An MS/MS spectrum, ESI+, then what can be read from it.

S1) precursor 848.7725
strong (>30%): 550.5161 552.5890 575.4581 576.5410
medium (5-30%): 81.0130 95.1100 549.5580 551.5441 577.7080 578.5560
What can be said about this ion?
Tentative composition C53H102NO6+. This scan alone may not settle the call. It comes off at 2613 s.

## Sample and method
Sample origin: Homo sapiens
Mass spectrometer: Orbitrap Eclipse
Preparation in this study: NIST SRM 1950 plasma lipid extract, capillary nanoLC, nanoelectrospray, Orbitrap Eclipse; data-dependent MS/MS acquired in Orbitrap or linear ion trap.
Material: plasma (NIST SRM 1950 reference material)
Method: MS/MS in quadrupole linear ion trap
Study: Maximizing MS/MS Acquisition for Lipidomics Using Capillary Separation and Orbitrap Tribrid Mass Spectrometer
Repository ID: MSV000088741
